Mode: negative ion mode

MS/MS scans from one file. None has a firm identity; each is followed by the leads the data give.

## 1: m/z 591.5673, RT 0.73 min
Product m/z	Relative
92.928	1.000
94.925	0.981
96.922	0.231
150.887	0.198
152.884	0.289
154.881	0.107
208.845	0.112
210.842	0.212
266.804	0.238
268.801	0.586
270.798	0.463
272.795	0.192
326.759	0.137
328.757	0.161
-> Likely inorganic or metal-containing ion.

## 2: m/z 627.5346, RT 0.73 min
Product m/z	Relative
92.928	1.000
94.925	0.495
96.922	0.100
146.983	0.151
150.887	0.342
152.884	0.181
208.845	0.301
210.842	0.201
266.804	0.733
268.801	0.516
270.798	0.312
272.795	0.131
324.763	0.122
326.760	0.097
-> Likely inorganic or metal-containing ion.

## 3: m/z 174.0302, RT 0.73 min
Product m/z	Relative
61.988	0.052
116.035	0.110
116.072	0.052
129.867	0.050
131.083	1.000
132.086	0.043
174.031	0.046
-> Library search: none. No formula scored well.

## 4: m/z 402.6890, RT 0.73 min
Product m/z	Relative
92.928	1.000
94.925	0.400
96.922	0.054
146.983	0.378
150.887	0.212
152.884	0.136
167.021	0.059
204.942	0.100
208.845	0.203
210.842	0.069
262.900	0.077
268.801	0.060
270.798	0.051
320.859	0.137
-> Likely inorganic or metal-containing ion.

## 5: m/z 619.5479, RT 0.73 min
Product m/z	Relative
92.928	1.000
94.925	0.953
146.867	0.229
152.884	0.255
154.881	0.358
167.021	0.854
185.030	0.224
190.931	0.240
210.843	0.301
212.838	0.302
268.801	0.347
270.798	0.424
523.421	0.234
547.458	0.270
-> Likely inorganic or metal-containing ion.

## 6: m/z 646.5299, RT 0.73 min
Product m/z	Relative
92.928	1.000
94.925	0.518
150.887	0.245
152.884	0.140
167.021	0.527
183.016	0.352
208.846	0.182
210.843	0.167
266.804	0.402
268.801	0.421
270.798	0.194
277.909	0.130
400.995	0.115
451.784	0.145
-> Likely inorganic or metal-containing ion.

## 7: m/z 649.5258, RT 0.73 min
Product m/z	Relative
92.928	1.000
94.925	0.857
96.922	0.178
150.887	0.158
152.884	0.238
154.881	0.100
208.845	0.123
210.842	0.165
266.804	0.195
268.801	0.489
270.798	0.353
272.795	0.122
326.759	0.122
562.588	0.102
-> Likely inorganic or metal-containing ion.

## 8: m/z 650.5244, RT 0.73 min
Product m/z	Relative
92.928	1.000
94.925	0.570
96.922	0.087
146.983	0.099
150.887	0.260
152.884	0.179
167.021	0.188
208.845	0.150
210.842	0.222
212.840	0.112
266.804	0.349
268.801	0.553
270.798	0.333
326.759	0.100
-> Likely inorganic or metal-containing ion.

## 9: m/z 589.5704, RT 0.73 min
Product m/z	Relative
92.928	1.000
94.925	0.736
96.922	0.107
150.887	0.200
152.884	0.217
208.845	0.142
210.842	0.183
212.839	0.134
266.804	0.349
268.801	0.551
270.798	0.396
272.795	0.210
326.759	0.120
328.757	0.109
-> Likely inorganic or metal-containing ion.

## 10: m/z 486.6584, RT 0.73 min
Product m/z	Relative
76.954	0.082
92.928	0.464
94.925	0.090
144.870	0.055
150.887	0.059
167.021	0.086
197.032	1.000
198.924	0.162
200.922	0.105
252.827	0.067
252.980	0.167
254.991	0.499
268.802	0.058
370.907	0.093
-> Likely inorganic or metal-containing ion.

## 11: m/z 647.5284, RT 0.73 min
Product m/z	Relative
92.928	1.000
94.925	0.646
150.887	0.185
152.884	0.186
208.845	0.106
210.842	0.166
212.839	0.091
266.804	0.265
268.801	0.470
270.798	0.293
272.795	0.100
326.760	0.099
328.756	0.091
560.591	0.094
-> Likely inorganic or metal-containing ion.

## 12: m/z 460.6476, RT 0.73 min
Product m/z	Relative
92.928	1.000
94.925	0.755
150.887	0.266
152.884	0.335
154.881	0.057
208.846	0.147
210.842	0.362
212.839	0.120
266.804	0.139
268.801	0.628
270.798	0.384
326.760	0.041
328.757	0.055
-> Likely inorganic or metal-containing ion.

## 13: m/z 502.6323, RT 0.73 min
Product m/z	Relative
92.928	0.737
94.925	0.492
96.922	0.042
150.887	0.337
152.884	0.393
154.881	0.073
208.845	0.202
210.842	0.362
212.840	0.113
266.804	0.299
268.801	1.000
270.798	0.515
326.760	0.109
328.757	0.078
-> Likely inorganic or metal-containing ion.

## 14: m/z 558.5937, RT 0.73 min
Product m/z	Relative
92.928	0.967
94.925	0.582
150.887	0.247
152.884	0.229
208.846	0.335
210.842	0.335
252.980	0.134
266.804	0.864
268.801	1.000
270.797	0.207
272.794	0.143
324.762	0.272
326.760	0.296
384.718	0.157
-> Likely inorganic or metal-containing ion.

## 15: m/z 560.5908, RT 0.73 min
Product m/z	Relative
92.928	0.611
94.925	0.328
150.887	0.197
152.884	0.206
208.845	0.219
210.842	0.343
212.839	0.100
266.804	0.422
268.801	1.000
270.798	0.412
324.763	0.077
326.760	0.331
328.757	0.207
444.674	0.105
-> Likely inorganic or metal-containing ion.

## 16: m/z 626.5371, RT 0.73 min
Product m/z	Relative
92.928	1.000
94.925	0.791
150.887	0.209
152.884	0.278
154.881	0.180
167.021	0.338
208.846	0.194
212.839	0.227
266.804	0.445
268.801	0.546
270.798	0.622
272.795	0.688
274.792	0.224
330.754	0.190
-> Likely inorganic or metal-containing ion.

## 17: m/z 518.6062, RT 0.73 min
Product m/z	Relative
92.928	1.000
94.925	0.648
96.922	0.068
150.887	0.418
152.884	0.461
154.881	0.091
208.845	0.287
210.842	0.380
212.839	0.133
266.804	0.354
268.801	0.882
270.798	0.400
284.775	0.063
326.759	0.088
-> Likely inorganic or metal-containing ion.

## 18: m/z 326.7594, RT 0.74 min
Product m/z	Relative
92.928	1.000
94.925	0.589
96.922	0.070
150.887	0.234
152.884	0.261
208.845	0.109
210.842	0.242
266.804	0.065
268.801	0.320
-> Likely inorganic or metal-containing ion.

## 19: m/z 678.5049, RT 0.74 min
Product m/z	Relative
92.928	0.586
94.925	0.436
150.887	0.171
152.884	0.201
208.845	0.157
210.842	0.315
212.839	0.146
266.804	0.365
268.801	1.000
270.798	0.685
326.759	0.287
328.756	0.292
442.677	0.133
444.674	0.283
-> Likely inorganic or metal-containing ion.

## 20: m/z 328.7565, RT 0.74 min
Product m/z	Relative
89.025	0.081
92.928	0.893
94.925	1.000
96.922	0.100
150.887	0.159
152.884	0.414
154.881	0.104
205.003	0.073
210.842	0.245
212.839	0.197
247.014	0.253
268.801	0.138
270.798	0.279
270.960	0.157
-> Likely inorganic or metal-containing ion.

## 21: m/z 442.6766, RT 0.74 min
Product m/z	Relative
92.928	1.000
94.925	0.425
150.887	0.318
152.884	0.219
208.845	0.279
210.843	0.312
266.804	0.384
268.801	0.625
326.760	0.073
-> Likely inorganic or metal-containing ion.

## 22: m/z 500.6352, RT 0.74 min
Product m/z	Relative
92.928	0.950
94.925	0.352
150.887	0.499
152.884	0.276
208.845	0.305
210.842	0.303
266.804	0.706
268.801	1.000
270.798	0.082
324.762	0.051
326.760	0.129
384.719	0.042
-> Likely inorganic or metal-containing ion.

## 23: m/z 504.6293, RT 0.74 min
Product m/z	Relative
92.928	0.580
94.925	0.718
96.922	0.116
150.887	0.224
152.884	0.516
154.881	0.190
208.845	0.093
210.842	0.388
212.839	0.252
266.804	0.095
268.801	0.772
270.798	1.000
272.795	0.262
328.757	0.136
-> Likely inorganic or metal-containing ion.

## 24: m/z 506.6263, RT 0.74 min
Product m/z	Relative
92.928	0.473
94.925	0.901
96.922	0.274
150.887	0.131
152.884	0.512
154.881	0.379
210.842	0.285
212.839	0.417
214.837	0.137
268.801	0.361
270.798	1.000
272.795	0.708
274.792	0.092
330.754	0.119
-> Likely inorganic or metal-containing ion.

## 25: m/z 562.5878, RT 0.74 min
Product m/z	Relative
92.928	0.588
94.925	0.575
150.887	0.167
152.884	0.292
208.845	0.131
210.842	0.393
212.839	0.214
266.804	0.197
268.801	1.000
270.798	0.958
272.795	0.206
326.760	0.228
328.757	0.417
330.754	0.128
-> Likely inorganic or metal-containing ion.

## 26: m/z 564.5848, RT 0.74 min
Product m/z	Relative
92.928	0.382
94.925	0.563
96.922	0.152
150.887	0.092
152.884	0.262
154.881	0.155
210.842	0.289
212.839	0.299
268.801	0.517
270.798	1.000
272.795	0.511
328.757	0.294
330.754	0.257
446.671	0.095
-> Likely inorganic or metal-containing ion.

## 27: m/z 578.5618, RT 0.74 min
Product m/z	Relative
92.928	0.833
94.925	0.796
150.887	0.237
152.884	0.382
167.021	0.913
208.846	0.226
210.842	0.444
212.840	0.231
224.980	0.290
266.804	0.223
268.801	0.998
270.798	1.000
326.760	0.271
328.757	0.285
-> Likely inorganic or metal-containing ion.

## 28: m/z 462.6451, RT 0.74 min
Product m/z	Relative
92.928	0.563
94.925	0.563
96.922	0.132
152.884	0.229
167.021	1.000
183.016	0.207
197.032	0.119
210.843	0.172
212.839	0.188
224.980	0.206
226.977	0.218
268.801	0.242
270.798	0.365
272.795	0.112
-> Likely inorganic or metal-containing ion.

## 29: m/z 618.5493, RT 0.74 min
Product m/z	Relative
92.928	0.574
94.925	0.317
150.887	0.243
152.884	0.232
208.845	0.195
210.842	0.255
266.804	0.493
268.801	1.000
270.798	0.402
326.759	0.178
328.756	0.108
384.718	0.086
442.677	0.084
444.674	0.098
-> Likely inorganic or metal-containing ion.
